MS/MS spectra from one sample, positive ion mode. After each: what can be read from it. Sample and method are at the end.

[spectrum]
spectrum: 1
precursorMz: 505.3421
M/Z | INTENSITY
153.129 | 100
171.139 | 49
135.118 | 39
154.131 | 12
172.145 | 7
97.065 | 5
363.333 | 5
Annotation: [M+H]+ of C26H48O9; probably Rha-C10-C10, CCCCCCCC(CC(=O)O)OC(=O)CC(CCCCCCC)OC1OC(C)C(O)C(O)C1O or a near isomer. Likely class: Fatty Acyls. tR 5.1 min.
Chance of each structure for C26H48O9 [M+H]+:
  78% Rha-C10-C10, CCCCCCCC(CC(=O)O)OC(=O)CC(CCCCCCC)OC1OC(C)C(O)C(O)C1O
  22% not listed
Peak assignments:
  m/z 171.139 C10H19O2+
  m/z 153.129 C10H17O+
  m/z 135.118 C10H15+
  m/z 97.065 C6H9O+

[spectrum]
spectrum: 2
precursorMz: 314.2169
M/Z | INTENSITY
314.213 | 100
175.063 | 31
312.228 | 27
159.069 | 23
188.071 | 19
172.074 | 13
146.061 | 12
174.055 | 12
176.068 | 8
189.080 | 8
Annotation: Likely formula C20H27NO2 ([M+H]+, ion C20H28NO2+). tR 5.1 min.
Chance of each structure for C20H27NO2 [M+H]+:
  7% 1-hydroxy-2-[(Z)-undec-4-enyl]quinolin-4-one, CCCCCCC=CCCCc1cc(=O)c2ccccc2n1O
  5% 1-methoxy-3-methyl-2-[(E)-non-2-enyl]quinolin-4-one, CCCCCCC=CCc1c(C)c(=O)c2ccccc2n1OC
  88% not listed
Peak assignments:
  m/z 314.213 precursor
  m/z 188.071 C11H10NO2+
  m/z 174.055 C10H8NO2+
  m/z 172.074 C11H10NO+
  m/z 146.061 C9H8NO+

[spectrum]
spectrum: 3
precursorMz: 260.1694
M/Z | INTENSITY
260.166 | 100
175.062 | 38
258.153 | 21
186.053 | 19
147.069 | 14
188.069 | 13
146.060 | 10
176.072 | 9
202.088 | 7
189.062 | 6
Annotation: Likely calcium adduct ion: CaC15H26N+. A better scan would help confirm this. tR 5.1 min.

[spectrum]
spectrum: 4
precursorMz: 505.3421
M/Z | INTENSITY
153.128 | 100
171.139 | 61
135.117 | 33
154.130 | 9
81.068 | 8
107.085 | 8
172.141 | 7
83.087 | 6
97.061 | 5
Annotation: [M+H]+ of C26H48O9; probably Rha-C10-C10, CCCCCCCC(CC(=O)O)OC(=O)CC(CCCCCCC)OC1OC(C)C(O)C(O)C1O or a near isomer. Likely class: Fatty Acyls. tR 5.1 min.
Chance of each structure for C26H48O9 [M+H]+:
  79% Rha-C10-C10, CCCCCCCC(CC(=O)O)OC(=O)CC(CCCCCCC)OC1OC(C)C(O)C(O)C1O
  21% not listed
Peak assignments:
  m/z 171.139 C10H19O2+
  m/z 153.128 C10H17O+
  m/z 135.117 C10H15+
  m/z 107.085 C8H11+
  m/z 83.087 C6H11+
  m/z 81.068 C6H9+

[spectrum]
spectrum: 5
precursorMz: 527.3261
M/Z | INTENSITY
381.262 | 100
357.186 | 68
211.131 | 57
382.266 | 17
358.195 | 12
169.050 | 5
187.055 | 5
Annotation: [M+Na]+ of C26H48O9; probably Rha-C10-C10, CCCCCCCC(CC(=O)O)OC(=O)CC(CCCCCCC)OC1OC(C)C(O)C(O)C1O or a near isomer. Likely class: Fatty Acyls. tR 5.1 min.
Chance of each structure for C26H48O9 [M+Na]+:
  79% Rha-C10-C10, CCCCCCCC(CC(=O)O)OC(=O)CC(CCCCCCC)OC1OC(C)C(O)C(O)C1O
  21% not listed
Peak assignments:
  m/z 381.262 C20H38NaO5+
  m/z 357.186 C16H30NaO7+
  m/z 169.050 C8H9O4+

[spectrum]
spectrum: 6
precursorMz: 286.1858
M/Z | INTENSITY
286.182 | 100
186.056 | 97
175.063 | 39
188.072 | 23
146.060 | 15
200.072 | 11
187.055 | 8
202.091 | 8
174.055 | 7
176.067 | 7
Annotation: Likely calcium adduct ion: CaC17H28N+. tR 5.1 min.

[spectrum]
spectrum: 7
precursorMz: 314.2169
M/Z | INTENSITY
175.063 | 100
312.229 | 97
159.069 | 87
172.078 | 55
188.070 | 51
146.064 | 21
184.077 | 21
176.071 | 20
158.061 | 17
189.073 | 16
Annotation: Best ion formula, uncertain: C20H28NO2+. tR 5.1 min.
Chance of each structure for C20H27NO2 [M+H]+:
  7% 1-hydroxy-2-[(Z)-undec-4-enyl]quinolin-4-one, CCCCCCC=CCCCc1cc(=O)c2ccccc2n1O
  5% 1-methoxy-3-methyl-2-[(E)-non-2-enyl]quinolin-4-one, CCCCCCC=CCc1c(C)c(=O)c2ccccc2n1OC
  88% not listed
Peak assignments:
  m/z 188.070 C11H10NO2+
  m/z 184.077 C12H10NO+
  m/z 176.071 C10H10NO2+
  m/z 158.061 C10H8NO+

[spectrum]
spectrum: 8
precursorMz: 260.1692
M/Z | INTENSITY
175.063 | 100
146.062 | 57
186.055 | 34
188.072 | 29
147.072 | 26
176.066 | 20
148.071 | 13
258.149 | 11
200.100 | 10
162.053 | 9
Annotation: Likely formula C16H21NO2 ([M+H]+, ion C16H22NO2+). tR 5.1 min.
Chance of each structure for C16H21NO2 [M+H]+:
  24% 2-heptyl-3-hydroxy-4(1H)-Quinolone, CCCCCCCc1nc2ccccc2c(O)c1O
  76% not listed
Peak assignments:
  m/z 188.072 C11H10NO2+ loss of C5H12
  m/z 146.062 C9H8NO+

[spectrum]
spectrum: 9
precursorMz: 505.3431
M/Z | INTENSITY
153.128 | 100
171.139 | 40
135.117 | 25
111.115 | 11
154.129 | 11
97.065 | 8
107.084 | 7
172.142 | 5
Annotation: [M+H]+ of C26H48O9; probably Rha-C10-C10, CCCCCCCC(CC(=O)O)OC(=O)CC(CCCCCCC)OC1OC(C)C(O)C(O)C1O or a near isomer. Likely class: Fatty Acyls. tR 5.1 min.
Chance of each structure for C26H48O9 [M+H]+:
  80% Rha-C10-C10, CCCCCCCC(CC(=O)O)OC(=O)CC(CCCCCCC)OC1OC(C)C(O)C(O)C1O
  20% not listed
Peak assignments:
  m/z 171.139 C10H19O2+
  m/z 153.128 C10H17O+
  m/z 135.117 C10H15+
  m/z 111.115 C8H15+
  m/z 107.084 C8H11+
  m/z 97.065 C6H9O+

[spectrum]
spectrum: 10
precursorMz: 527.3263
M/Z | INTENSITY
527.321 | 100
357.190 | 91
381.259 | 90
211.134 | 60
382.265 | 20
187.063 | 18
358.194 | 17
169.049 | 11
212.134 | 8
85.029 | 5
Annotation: [M+Na]+ of C26H48O9; probably Rha-C10-C10, CCCCCCCC(CC(=O)O)OC(=O)CC(CCCCCCC)OC1OC(C)C(O)C(O)C1O or a near isomer. tR 5.2 min.
Chance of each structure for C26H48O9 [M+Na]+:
  80% Rha-C10-C10, CCCCCCCC(CC(=O)O)OC(=O)CC(CCCCCCC)OC1OC(C)C(O)C(O)C1O
  20% not listed
Peak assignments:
  m/z 527.321 precursor
  m/z 381.259 C20H38NaO5+
  m/z 211.134 C12H19O3+
  m/z 85.029 C4H5O2+

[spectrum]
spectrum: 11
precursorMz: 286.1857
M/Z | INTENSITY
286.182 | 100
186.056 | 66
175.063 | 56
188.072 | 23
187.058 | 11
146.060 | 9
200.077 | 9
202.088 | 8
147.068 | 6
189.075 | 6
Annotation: Likely calcium adduct ion: CaC15H29NNa+. tR 5.2 min.

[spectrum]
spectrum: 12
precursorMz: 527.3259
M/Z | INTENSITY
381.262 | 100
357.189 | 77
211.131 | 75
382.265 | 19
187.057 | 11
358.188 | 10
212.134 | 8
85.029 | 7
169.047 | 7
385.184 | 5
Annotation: [M+Na]+ of C26H48O9; probably Rha-C10-C10, CCCCCCCC(CC(=O)O)OC(=O)CC(CCCCCCC)OC1OC(C)C(O)C(O)C1O or a near isomer. Likely class: Fatty Acyls. tR 5.2 min.
Chance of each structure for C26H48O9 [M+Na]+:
  80% Rha-C10-C10, CCCCCCCC(CC(=O)O)OC(=O)CC(CCCCCCC)OC1OC(C)C(O)C(O)C1O
  20% not listed
Peak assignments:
  m/z 385.184 C17H30NaO8+
  m/z 381.262 C20H38NaO5+
  m/z 187.057 C6H12NaO5+
  m/z 169.047 C6H10NaO4+
  m/z 85.029 C4H5O2+

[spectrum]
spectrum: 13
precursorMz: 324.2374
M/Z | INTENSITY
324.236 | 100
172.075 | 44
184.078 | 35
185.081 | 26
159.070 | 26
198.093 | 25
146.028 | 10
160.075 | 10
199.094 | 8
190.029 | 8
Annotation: Ion formula C22H30NO+; adduct and structure open. tR 5.2 min.

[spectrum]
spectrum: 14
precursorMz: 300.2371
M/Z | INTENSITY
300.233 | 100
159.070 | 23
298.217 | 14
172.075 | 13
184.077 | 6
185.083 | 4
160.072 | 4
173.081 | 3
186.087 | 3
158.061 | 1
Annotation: [M+H]+ of C20H29NO; probably 2-Undecyl-4(1H)-quinolinone, CCCCCCCCCCCc1cc(=O)c2ccccc2[nH]1 or a near isomer. Likely class: Quinolines and derivatives. tR 5.2 min.
Chance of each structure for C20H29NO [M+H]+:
  73% 2-Undecyl-4(1H)-quinolinone, CCCCCCCCCCCc1cc(=O)c2ccccc2[nH]1
  27% not listed
Peak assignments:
  m/z 300.233 precursor
  m/z 172.075 C11H10NO+
  m/z 158.061 C10H8NO+

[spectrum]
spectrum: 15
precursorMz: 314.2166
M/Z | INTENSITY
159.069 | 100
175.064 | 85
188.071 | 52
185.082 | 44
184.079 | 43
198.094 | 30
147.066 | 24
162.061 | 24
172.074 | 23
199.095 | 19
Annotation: Likely formula C20H27NO2 ([M+H]+, ion C20H28NO2+). tR 5.2 min.
Peak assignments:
  m/z 188.071 C11H10NO2+
  m/z 172.074 C11H10NO+

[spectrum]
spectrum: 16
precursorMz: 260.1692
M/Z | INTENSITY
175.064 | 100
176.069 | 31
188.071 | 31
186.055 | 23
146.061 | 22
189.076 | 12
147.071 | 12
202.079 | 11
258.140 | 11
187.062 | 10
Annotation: Likely formula C16H21NO2 ([M+H]+, ion C16H22NO2+). tR 5.2 min.
Chance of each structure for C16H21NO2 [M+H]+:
  24% 2-heptyl-3-hydroxy-4(1H)-Quinolone, CCCCCCCc1nc2ccccc2c(O)c1O
  76% not listed
Peak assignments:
  m/z 188.071 C11H10NO2+ loss of C5H12
  m/z 146.061 C9H8NO+

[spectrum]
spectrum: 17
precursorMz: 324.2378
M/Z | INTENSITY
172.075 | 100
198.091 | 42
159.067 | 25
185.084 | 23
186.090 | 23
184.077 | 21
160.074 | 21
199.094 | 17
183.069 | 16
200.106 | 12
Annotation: Best ion formula, uncertain: C22H30NO+. tR 5.2 min.
Peak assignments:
  m/z 200.106 C13H14NO+
  m/z 198.091 C13H12NO+
  m/z 186.090 C12H12NO+
  m/z 184.077 C12H10NO+
  m/z 172.075 C11H10NO+
  m/z 160.074 C10H10NO+

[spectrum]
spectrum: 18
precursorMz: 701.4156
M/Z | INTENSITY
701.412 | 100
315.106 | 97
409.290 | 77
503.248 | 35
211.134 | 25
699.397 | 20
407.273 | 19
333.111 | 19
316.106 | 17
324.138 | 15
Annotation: Likely formula C34H62O13 ([M+Na]+, ion C34H62NaO13+). Likely class: Fatty Acyls. tR 5.2 min.
Chance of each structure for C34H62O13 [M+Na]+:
  30% CCCCCCCCCC(CC(=O)O)OC(=O)CC(CCCCCCC)OC1OC(C)C(O)C(O)C1OC1OC(C)C(O)C(O)C1O
  70% not listed
Peak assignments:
  m/z 701.412 precursor
  m/z 409.290 C22H42NaO5+
  m/z 407.273 C22H40NaO5+
  m/z 211.134 C12H19O3+

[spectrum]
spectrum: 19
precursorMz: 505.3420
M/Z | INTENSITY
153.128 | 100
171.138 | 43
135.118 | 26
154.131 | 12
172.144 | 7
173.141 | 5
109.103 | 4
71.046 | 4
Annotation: [M+H]+ of C26H48O9; probably Rha-C10-C10, CCCCCCCC(CC(=O)O)OC(=O)CC(CCCCCCC)OC1OC(C)C(O)C(O)C1O or a near isomer. Likely class: Fatty Acyls. tR 5.2 min.
Chance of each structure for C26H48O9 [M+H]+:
  79% Rha-C10-C10, CCCCCCCC(CC(=O)O)OC(=O)CC(CCCCCCC)OC1OC(C)C(O)C(O)C1O
  21% not listed
Peak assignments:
  m/z 171.138 C10H19O2+
  m/z 153.128 C10H17O+
  m/z 135.118 C10H15+

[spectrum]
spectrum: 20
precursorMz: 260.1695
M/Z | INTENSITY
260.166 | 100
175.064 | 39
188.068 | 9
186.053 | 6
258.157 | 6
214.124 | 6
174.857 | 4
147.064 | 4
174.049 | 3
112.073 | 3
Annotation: Likely calcium adduct ion: CaC15H26N+. A better scan would help confirm this. tR 5.3 min.

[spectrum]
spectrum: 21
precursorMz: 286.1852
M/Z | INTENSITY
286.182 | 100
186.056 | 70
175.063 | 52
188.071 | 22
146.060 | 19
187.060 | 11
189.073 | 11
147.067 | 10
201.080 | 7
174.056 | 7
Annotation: Likely calcium adduct ion: CaC15H29NNa+. tR 5.3 min.

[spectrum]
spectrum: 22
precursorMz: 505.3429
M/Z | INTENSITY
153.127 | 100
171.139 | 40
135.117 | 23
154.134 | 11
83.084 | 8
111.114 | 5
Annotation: [M+H]+ of C26H48O9; probably Rha-C10-C10, CCCCCCCC(CC(=O)O)OC(=O)CC(CCCCCCC)OC1OC(C)C(O)C(O)C1O or a near isomer. Likely class: Fatty Acyls. tR 5.3 min.
Chance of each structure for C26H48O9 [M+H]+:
  78% Rha-C10-C10, CCCCCCCC(CC(=O)O)OC(=O)CC(CCCCCCC)OC1OC(C)C(O)C(O)C1O
  22% not listed
Peak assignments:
  m/z 171.139 C10H19O2+
  m/z 153.127 C10H17O+
  m/z 135.117 C10H15+

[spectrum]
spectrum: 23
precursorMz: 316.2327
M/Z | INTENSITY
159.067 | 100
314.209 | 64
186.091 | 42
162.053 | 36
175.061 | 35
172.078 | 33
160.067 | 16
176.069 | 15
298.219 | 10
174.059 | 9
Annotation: Best ion formula, uncertain: C20H30NO2+. tR 5.3 min.
Peak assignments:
  m/z 298.219 C20H28NO+ loss of H2O
  m/z 186.091 C12H12NO+
  m/z 176.069 C10H10NO2+
  m/z 162.053 C9H8NO2+

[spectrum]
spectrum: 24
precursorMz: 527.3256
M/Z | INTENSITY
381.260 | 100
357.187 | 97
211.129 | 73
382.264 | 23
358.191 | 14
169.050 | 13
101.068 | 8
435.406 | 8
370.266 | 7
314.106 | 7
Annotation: [M+Na]+ of C26H48O9; probably Rha-C10-C10, CCCCCCCC(CC(=O)O)OC(=O)CC(CCCCCCC)OC1OC(C)C(O)C(O)C1O or a near isomer. Likely class: Fatty Acyls. tR 5.3 min.
Chance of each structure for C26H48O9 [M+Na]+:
  77% Rha-C10-C10, CCCCCCCC(CC(=O)O)OC(=O)CC(CCCCCCC)OC1OC(C)C(O)C(O)C1O
  23% not listed
Peak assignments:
  m/z 381.260 C20H38NaO5+
  m/z 211.129 C10H20NaO3+
  m/z 169.050 C8H9O4+

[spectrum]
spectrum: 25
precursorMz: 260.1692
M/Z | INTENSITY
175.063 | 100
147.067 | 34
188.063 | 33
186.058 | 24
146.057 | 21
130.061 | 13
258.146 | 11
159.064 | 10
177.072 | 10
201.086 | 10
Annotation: Likely calcium adduct ion: CaC15H26N+. A better scan would help confirm this. tR 5.3 min.

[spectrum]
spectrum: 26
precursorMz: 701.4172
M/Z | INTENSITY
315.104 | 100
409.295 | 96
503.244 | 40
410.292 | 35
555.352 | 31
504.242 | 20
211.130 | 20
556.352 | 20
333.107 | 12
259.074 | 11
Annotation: Likely formula C34H62O13 ([M+Na]+, ion C34H62NaO13+). Likely class: Fatty Acyls. tR 5.3 min.
Chance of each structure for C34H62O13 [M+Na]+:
  30% CCCCCCCCCC(CC(=O)O)OC(=O)CC(CCCCCCC)OC1OC(C)C(O)C(O)C1OC1OC(C)C(O)C(O)C1O
  70% not listed

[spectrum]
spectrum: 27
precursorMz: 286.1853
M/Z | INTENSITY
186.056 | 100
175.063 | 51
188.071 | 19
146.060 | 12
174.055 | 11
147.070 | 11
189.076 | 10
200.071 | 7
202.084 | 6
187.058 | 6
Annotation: Likely calcium adduct ion: CaC15H29NNa+. tR 5.4 min.

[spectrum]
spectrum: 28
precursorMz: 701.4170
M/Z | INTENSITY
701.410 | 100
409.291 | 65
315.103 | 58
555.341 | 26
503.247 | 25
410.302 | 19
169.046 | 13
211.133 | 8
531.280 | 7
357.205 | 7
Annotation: Likely formula C34H62O13 ([M+Na]+, ion C34H62NaO13+). Likely class: Fatty Acyls. tR 5.4 min.
Chance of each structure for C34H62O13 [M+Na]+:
  30% CCCCCCCCCC(CC(=O)O)OC(=O)CC(CCCCCCC)OC1OC(C)C(O)C(O)C1OC1OC(C)C(O)C(O)C1O
  70% not listed
Peak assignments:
  m/z 701.410 precursor
  m/z 555.341 C26H51O12+
  m/z 211.133 C12H19O3+
  m/z 169.046 C6H10NaO4+

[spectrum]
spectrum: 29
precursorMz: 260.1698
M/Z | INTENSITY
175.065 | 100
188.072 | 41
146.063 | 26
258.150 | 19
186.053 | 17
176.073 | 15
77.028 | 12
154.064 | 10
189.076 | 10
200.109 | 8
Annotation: Likely calcium adduct ion: CaC15H26N+. tR 5.4 min.

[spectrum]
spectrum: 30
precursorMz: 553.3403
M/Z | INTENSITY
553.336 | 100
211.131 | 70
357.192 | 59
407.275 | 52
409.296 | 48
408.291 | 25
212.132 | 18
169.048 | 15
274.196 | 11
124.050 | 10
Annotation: Likely formula C28H50O9 ([M+Na]+, ion C28H50NaO9+). A better scan would help confirm this. tR 5.4 min.
Chance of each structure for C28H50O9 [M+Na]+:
  15% CCCCCCC=CCC(CC(=O)OC(CCCCCCC)CC(=O)O)OC1OC(C)C(O)C(O)C1O
  5% CCCCCCCC=CC(CC(=O)O)OC(=O)CC(CCCCCCC)OC1OC(C)C(O)C(O)C1O (in silico)
  80% not listed
Peak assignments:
  m/z 553.336 precursor
  m/z 407.275 C22H40NaO5+

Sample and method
Source: Pseudomonas aeruginosa
MS platform: microTOF LC
Genotype: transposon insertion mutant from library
Extract: ethyl acetate/methanol
Strain: PA14
Study: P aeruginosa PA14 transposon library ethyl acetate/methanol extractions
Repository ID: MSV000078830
